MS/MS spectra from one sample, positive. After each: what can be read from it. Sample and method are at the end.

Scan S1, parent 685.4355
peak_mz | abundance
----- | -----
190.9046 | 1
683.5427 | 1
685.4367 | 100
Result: Reads as siloxane background ion. A better scan would help confirm this. RT = 11.3 min

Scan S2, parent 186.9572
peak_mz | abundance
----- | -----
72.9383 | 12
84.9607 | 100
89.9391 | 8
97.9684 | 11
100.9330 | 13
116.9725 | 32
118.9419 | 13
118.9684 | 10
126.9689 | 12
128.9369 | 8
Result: Reads as inorganic or metal-containing ion. RT = 12.4 min

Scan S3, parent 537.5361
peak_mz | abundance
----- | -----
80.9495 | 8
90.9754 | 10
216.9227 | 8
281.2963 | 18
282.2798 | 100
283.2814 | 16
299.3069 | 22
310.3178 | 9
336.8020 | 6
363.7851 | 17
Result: [M+H]+ of C34H68N2O2; a weak lead is N-[2-(hexadecanoylamino)ethyl]hexadecanamide, CCCCCCCCCCCCCCCC(=O)NCCNC(=O)CCCCCCCCCCCCCCC or something close to it. Class: Fatty Acyls. RT = 12.0 min.
Possible structures for C34H68N2O2 [M+H]+ (probability): N-[2-(hexadecanoylamino)ethyl]hexadecanamide, CCCCCCCCCCCCCCCC(=O)NCCNC(=O)CCCCCCCCCCCCCCC (0.69); none of these (0.31)
Annotated peaks: 281.2963 = C18H37N2+; 282.2798 = C18H36NO+; 299.3069 = C18H39N2O+

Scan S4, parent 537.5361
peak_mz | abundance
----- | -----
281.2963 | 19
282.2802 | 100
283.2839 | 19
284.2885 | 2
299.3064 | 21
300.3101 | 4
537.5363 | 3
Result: [M+H]+ of C34H68N2O2; a weak lead is N-[2-(hexadecanoylamino)ethyl]hexadecanamide, CCCCCCCCCCCCCCCC(=O)NCCNC(=O)CCCCCCCCCCCCCCC or something close to it. Class: Fatty Acyls. RT = 11.5 min.
Possible structures for C34H68N2O2 [M+H]+ (probability): N-[2-(hexadecanoylamino)ethyl]hexadecanamide, CCCCCCCCCCCCCCCC(=O)NCCNC(=O)CCCCCCCCCCCCCCC (0.68); none of these (0.32)
Annotated peaks: 281.2963 = C18H37N2+; 282.2802 = C18H36NO+; 299.3064 = C18H39N2O+; 537.5363 = precursor

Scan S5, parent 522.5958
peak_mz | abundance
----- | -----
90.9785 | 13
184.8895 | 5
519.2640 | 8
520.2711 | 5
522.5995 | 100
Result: Ion formula probably C36H76N+. A better scan would help confirm this. RT = 11.5 min

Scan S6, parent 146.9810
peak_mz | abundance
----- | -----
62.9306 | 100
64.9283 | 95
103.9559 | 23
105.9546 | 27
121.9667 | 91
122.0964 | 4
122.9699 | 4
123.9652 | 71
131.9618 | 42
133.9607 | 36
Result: Reads as inorganic or metal-containing ion. RT = 12.1 min

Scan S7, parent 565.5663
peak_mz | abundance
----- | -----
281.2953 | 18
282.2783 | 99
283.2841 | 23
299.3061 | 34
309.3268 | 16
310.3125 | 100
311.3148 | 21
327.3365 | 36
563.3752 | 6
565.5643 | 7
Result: Ion formula probably C36H73N2O2+. The call may need more than this one scan. RT = 10.5 min

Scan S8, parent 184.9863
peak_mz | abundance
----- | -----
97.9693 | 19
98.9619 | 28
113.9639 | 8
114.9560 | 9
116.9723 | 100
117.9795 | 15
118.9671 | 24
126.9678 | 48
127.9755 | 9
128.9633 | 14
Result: Reads as inorganic or metal-containing ion. RT = 12.3 min

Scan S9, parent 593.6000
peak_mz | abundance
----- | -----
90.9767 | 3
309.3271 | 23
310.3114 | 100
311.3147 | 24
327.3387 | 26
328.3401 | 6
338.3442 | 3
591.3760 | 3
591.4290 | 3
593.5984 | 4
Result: Likely CCCCCCCCCCCCCCCCCC(=O)NCCNC(=O)CCCCCCCCCCCCCCCCC or a close isomer (C38H76N2O2, [M+H]+). Class: Fatty Acyls. RT = 12.0 min.
Possible structures for C38H76N2O2 [M+H]+ (probability): CCCCCCCCCCCCCCCCCC(=O)NCCNC(=O)CCCCCCCCCCCCCCCCC (0.75); none of these (0.25)
Annotated peaks: 309.3271 = C20H41N2+; 310.3114 = C20H40NO+; 327.3387 = C20H43N2O+; 593.5984 = precursor

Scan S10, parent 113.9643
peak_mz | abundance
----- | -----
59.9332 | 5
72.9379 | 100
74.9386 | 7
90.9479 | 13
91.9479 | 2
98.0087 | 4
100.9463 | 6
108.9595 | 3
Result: Reads as inorganic or metal-containing ion. RT = 12.3 min

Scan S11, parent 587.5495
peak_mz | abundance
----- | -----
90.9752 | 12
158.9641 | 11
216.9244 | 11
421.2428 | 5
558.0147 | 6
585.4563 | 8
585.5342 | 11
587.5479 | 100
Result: Reads as inorganic or metal-containing ion. RT = 11.8 min

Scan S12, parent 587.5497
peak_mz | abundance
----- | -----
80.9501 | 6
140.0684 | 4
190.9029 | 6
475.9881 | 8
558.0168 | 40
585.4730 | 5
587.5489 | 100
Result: Reads as inorganic or metal-containing ion. A better scan would help confirm this. RT = 10.4 min

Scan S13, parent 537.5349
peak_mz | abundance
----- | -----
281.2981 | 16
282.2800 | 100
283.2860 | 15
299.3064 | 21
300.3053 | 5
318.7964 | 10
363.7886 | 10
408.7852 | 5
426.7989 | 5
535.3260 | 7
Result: [M+H]+ of C34H68N2O2; a weak lead is N-[2-(hexadecanoylamino)ethyl]hexadecanamide, CCCCCCCCCCCCCCCC(=O)NCCNC(=O)CCCCCCCCCCCCCCC or something close to it. Class: Fatty Acyls. RT = 10.5 min.
Possible structures for C34H68N2O2 [M+H]+ (probability): N-[2-(hexadecanoylamino)ethyl]hexadecanamide, CCCCCCCCCCCCCCCC(=O)NCCNC(=O)CCCCCCCCCCCCCCC (0.62); none of these (0.38)
Annotated peaks: 282.2800 = C18H36NO+; 299.3064 = C18H39N2O+

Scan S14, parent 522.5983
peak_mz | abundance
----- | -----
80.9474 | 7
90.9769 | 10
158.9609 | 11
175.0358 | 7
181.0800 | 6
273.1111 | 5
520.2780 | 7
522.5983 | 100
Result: Ion formula probably C36H76N+. A better scan would help confirm this. RT = 11.9 min

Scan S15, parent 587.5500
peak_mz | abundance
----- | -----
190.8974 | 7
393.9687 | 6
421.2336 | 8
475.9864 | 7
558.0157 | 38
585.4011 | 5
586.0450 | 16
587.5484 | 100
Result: Ion formula C36H72N2NaO2+; adduct and structure open. This ion alone may not settle the call. RT = 10.9 min

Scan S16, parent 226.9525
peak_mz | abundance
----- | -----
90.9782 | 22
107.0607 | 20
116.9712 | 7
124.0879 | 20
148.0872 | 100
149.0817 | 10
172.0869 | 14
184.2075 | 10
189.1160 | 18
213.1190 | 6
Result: Reads as inorganic or metal-containing ion. A better scan would help confirm this. RT = 12.2 min

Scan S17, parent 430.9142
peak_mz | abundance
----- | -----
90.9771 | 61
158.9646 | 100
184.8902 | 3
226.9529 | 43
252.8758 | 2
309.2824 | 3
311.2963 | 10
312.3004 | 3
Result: Likely salt cluster ion: C6H6O12Na7+. RT = 12.2 min

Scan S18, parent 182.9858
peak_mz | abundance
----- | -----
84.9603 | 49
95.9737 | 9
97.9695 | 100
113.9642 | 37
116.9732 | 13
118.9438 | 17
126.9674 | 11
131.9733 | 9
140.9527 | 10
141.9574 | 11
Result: Reads as inorganic or metal-containing ion. RT = 12.5 min

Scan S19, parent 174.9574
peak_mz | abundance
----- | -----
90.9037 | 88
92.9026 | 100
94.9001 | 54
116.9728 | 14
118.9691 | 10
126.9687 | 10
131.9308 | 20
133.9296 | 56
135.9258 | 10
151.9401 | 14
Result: Reads as inorganic or metal-containing ion. RT = 12.3 min

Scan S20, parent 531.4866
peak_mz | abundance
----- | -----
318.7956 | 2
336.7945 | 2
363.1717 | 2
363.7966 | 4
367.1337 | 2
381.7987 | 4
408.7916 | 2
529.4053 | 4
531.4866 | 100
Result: Ion formula C32H64N2NaO2+; adduct and structure open. This ion alone may not settle the call. RT = 10.7 min

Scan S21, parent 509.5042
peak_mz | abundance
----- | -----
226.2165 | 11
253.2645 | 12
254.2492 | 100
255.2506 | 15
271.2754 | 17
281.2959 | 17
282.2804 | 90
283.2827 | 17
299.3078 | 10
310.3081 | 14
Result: [M+H]+ of C32H64N2O2; a weak lead is N-[2-(tetradecanoylamino)ethyl]hexadecanamide, CCCCCCCCCCCCCCCC(=O)NCCNC(=O)CCCCCCCCCCCCC or something close to it. Class: Fatty Acyls. RT = 10.7 min.
Possible structures for C32H64N2O2 [M+H]+ (probability): N-[2-(tetradecanoylamino)ethyl]hexadecanamide, CCCCCCCCCCCCCCCC(=O)NCCNC(=O)CCCCCCCCCCCCC (0.50); none of these (0.50)
Annotated peaks: 226.2165 = C14H28NO+; 253.2645 = C16H33N2+; 254.2492 = C16H32NO+; 271.2754 = C16H35N2O+; 281.2959 = C18H37N2+; 282.2804 = C18H36NO+; 299.3078 = C18H39N2O+

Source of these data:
Sample origin: Acinonyx jubatus
Mass spectrometer: maXis
Health: healthy
Time: day 6 of diet change
Material: feces
Project: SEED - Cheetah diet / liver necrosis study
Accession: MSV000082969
